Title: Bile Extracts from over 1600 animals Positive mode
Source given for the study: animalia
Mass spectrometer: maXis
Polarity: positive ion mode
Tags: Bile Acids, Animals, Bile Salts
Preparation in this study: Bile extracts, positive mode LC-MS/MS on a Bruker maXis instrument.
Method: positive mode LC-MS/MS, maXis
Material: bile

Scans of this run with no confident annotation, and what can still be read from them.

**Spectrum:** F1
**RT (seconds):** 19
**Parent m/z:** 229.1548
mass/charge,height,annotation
229.1536,100,precursor
142.0865,80,C7H12NO2+ (C4H9NO lost)
114.0550,8,C5H8NO2+ (C6H13NO lost)
149.0294,7,
96.0809,6,C6H10N+ (C5H11NO3 lost)
143.0909,6,
114.0921,5,C6H12NO+ (C5H9NO2 lost)
195.0249,5,
116.0728,4,
178.0137,4,
124.0743,4,C7H10NO+ (C4H11NO2 lost)
131.0108,3,
170.0815,3,C8H12NO3+ (C3H9N lost)
-> Tentatively Tmap, CC(C(=O)N1CCCC1C(=O)[O-])[N+](C)(C)C (C11H20N2O3, [M+H]+). This scan alone may not settle the call.
Structure candidates for C11H20N2O3 [M+H]+, most likely first: Tmap, CC(C(=O)N1CCCC1C(=O)[O-])[N+](C)(C)C 0.67; other 0.33

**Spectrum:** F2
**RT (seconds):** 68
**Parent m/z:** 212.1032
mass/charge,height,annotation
148.0874,100,C8H10N3+ (CH2O2 + H2O lost)
166.0981,51,C8H12N3O+ (CH2O2 lost)
166.0615,15,C7H8N3O2+ (C2H6O lost)
148.0621,13,
149.0923,11,
107.0625,8,
108.0586,6,
148.0204,6,
157.0909,6,
121.0737,5,
123.0748,5,C3H11N2O3+ (C6H3N lost)
133.0528,5,
114.0984,5,
141.0895,5,
119.0406,5,
182.1042,5,
110.0587,5,C6H8NO+ (C3H6N2O2 lost)
184.1190,5,
-> Tentative composition C9H14N3O3+.

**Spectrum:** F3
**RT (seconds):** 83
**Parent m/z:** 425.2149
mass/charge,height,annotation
225.1082,100,C10H18NaO4+
223.0931,47,C10H16NaO4+
226.1160,13,
224.1005,7,
-> Likely formula C20H34O8 ([M+Na]+, ion C20H34NaO8+). This scan alone may not settle the call.

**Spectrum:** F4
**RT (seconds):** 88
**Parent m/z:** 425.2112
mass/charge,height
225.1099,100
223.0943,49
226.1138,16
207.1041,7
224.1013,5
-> Likely formula C20H34O8 ([M+Na]+, ion C20H34NaO8+). This scan alone may not settle the call.

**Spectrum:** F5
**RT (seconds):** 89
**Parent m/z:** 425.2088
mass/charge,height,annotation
225.1082,100,C10H18NaO4+
223.0936,61,C10H16NaO4+
224.0953,13,
226.1172,9,
207.0998,4,
-> Likely formula C20H34O8 ([M+Na]+, ion C20H34NaO8+). This scan alone may not settle the call.

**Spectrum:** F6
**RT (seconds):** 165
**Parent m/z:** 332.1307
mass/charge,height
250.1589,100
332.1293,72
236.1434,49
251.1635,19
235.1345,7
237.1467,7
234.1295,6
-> Formula candidates: C18H22NO3S+ 0.65. The first would be C18H21NO3S as [M+H]+. Under C18H22NO3S+: fragment formulas: 250.1589 C18H20N+, 236.1434 C17H18N+.

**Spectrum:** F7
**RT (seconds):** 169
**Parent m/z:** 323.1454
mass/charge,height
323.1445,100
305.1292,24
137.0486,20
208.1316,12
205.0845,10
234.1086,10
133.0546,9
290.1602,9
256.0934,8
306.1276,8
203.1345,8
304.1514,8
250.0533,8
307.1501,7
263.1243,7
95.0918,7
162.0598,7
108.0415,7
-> Tentative composition C15H24NaO6+. This spectrum alone may not be enough to confirm it.

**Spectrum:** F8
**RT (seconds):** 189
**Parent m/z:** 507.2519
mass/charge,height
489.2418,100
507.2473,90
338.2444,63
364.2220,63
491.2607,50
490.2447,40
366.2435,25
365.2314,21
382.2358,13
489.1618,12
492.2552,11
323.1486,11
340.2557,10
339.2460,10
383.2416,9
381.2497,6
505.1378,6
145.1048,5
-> Precursor loses H2O to 489.2418. Formula candidates: C26H39N2O6S+ 0.14.

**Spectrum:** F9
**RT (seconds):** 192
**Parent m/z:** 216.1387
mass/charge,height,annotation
198.1276,100,C14H16N+ (H2O lost)
216.1371,32,precursor
168.0829,25,
156.0826,16,
199.1293,13,
170.0952,9,C12H12N+ (C2H6O lost)
182.0944,8,
172.0783,7,
186.0960,6,
183.1025,6,
144.0840,6,
158.0999,6,
169.0882,5,
143.0800,4,
-> Tentative composition C14H18NO+. This scan alone may not settle the call.

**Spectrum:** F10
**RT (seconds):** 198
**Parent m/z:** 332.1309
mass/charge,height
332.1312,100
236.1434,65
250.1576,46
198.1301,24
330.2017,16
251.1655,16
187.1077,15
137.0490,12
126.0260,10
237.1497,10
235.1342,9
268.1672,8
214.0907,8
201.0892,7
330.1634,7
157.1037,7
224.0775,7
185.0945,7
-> Formula candidates: C18H22NO3S+ 0.49.

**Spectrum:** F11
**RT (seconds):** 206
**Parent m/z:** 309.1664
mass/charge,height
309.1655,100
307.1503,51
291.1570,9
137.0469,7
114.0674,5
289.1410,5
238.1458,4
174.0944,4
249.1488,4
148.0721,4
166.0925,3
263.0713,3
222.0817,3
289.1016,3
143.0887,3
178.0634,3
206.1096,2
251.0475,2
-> Precursor loses H2O to 291.1570.

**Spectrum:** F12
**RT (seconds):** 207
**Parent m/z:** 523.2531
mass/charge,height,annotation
329.2103,100,C21H29O3+ (C6H10O7 lost)
175.1130,60,C12H15O+
523.2544,51,precursor
330.2146,31,
347.2204,28,C21H31O4+ (C6H8O6 lost)
311.1936,25,
147.1184,24,
265.1929,13,C20H25+
247.1307,12,C15H19O3+
293.1888,12,C21H25O+
283.2061,12,C20H27O+
135.0820,11,
133.1016,11,C10H13+
251.1768,11,C19H23+
251.1452,11,
107.0858,10,C8H11+
203.1465,9,
173.0921,9,
-> Tentative composition C27H39O10+.

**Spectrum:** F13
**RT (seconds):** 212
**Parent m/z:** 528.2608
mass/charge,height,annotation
335.2382,100,
269.1881,94,C19H25O+
126.0222,90,C2H8NO3S+
460.2458,68,
251.1766,63,
208.0635,60,C7H14NO4S+
209.1304,54,C16H17+
227.1402,45,
510.2520,43,C26H40NO7S+ (H2O lost)
351.2308,43,C24H31O2+ (C2H11NO6S lost)
317.2240,42,C24H29+
349.2104,38,
476.2518,37,
367.2276,33,
253.1582,33,C18H21O+
197.1339,31,
183.1175,31,C14H15+
333.2205,31,C24H29O+ (C2H13NO7S lost)
-> Tentative composition C26H42NO8S+. Class: Steroids and steroid derivatives.

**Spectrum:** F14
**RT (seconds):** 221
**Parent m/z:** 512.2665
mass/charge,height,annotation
335.2321,100,
208.0649,81,C7H14NO4S+
126.0227,77,C2H8NO3S+
460.2475,53,
317.2255,38,C24H29+ (C2H13NO7S lost)
478.2596,33,
197.1337,31,C15H17+
288.1254,26,C13H22NO4S+
351.2300,26,C24H31O2+ (C2H11NO5S lost)
369.2403,21,C24H33O3+ (C2H9NO4S lost)
227.1427,20,C16H19O+
353.2453,20,C24H33O2+ (C2H9NO5S lost)
199.1456,20,
223.1487,19,C17H19+
163.1138,18,C8H19OS+
157.1036,18,C9H17S+
211.1489,16,C16H19+
175.1117,16,C12H15O+
-> The ion is C26H42NO7S+. Class: Steroids and steroid derivatives. This scan alone may not settle the call.

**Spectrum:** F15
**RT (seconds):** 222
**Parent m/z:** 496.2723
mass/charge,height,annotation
126.0236,100,
335.2352,89,C24H31O+ (C2H11NO5S lost)
208.0650,72,C7H14NO4S+
157.1023,60,C12H13+
197.1341,59,C12H21S+
317.2257,54,C24H29+ (C2H13NO6S lost)
211.1481,53,C16H19+
209.1329,52,C16H17+
227.1411,46,C16H19O+
225.1632,39,C17H21+
460.2534,37,C26H38NO4S+ (2 H2O lost)
235.1477,36,C18H19+
199.1465,35,C15H19+
159.1147,31,
183.1169,30,C14H15+
145.1036,29,C8H17S+
336.2388,25,
253.1577,24,C18H21O+
-> The ion is C26H42NO6S+. Class: Steroids and steroid derivatives.

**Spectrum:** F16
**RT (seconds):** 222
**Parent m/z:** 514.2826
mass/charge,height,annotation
335.2332,100,
126.0232,86,C2H8NO3S+
208.0641,81,C7H14NO4S+
460.2545,50,C26H38NO4S+ (3 H2O lost)
478.2565,40,
271.2047,40,C19H27O+
253.1955,35,C19H25+
227.1440,30,
197.1326,28,C15H17+
353.2479,27,
461.2536,23,C23H41O7S+ (C3H3N lost)
336.2373,22,
211.1459,22,C16H19+
199.1506,21,C12H23S+
157.1009,20,C12H13+
235.1508,19,C15H23S+
163.1113,19,C11H15O+
209.1330,18,C16H17+
-> Likely formula C26H43NO7S ([M+H]+, ion C26H44NO7S+). Class: Steroids and steroid derivatives.
Structure candidates for C26H43NO7S [M+H]+, most likely first: 7-oxo-taurodeoxycholate, CC(CCC(=O)NCCS(=O)(=O)O)C1CCC2C3C(=O)CC4CC(O)CCC4(C)C3CC(O)C12C 0.11; CC(CCC(=O)NCCS(=O)(=O)O)C1CCC2C3C(=O)C(O)C4CC(O)CCC4(C)C3CCC12C (in silico) 0.06; other 0.83

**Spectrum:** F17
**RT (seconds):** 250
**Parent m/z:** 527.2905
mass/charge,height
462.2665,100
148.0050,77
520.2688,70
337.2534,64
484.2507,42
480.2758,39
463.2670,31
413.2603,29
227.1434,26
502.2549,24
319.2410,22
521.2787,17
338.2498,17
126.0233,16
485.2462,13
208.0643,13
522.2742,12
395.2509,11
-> Precursor loses C3H6 to 485.2462, C5H8O4 to 395.2509.

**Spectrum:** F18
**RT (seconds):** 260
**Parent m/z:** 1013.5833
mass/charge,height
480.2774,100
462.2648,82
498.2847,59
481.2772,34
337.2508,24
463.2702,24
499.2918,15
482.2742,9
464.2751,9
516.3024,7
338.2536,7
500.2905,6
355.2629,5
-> Tentative composition C52H89N2O13S2+. Another ion of the same compound would help confirm this.

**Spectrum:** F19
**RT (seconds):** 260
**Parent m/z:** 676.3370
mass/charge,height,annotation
464.2806,100,
465.2814,26,
201.1628,22,C15H21+
462.2695,21,
339.2678,19,C24H35O+
337.2505,18,C24H33O+
161.1322,13,C12H17+
215.1807,13,
208.0603,13,C10H10NO4+
480.2751,12,
481.2694,12,
466.2866,10,
126.0202,10,C2H8NO3S+
229.1917,8,
321.2529,8,
227.1718,8,
175.1470,7,C13H19+
189.1678,7,C11H25S+
-> Tentative composition C32H54NO12S+. Class: Steroids and steroid derivatives.
Structure candidates for C32H53NO12S [M+H]+, most likely first: CC(CCC(=O)NCCS(=O)(=O)O)C1CCC2C3CCC4CC(OC5OC(C(=O)O)C(O)C(O)C5O)CCC4(C)C3CC(O)C12C 0.17; CC(CCC(=O)NCCS(=O)(=O)O)C1CCC2C3CC(O)C4CC(OC5OC(C(=O)O)C(O)C(O)C5O)CCC4(C)C3CCC12C 0.07; CC(CCC(=O)NCCS(=O)(=O)O)C1CCC2C3C(O)CC4CC(OC5OC(C(=O)O)C(O)C(O)C5O)CCC4(C)C3CCC12C (in silico) 0.06; other 0.70

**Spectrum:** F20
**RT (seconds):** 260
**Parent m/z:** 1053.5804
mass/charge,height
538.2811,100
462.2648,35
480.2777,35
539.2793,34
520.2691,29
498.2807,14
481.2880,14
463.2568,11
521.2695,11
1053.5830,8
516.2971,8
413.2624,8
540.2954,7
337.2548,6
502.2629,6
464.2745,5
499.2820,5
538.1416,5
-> The ion is C52H90N2NaO14S2+. Some main peaks are unassigned, so the spectrum may be mixed.

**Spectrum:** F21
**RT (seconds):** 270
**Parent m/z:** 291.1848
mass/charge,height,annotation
291.1842,100,precursor
261.1383,16,C18H17N2+ (C2H6 lost)
262.1433,4,
247.1227,3,C17H15N2+ (C3H8 lost)
275.1538,3,C19H19N2+ (CH4 lost)
171.0931,2,
185.1073,1,C12H13N2+ (C8H10 lost)
173.0712,1,
158.0862,1,
248.1273,1,
246.1162,1,
263.1490,1,
276.1573,1,
-> Tentative composition C20H23N2+.

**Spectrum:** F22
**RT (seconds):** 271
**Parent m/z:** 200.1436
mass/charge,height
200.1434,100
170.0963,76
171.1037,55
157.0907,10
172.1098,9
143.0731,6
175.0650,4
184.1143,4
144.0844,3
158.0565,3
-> By mass alone: 170.0963 C12H12N+. Formula candidates: C14H18N+ 0.84. The first would be C14H17N as [M+H]+.

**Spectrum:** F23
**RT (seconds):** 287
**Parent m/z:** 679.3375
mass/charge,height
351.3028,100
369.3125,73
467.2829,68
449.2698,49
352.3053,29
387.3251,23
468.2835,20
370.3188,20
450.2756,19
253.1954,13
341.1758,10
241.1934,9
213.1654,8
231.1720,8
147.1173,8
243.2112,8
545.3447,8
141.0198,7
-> By mass alone: 147.1173 C11H15+.

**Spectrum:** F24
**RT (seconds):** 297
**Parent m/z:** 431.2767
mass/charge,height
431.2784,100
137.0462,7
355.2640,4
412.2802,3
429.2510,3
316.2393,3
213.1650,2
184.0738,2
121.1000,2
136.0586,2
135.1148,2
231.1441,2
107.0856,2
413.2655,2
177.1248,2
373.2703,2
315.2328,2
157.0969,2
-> Precursor loses H2O to 413.2655. By mass alone: 107.0856 C8H11+.

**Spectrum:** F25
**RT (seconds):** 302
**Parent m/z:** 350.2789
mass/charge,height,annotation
350.2784,100,precursor
332.2679,52,C20H34N3O+ (H2O lost)
333.2693,10,
304.2740,7,C19H34N3+ (CH2O2 lost)
296.2586,2,C18H34NO2+ (C2H2N2 lost)
-> Likely formula C20H35N3O2 ([M+H]+, ion C20H36N3O2+).
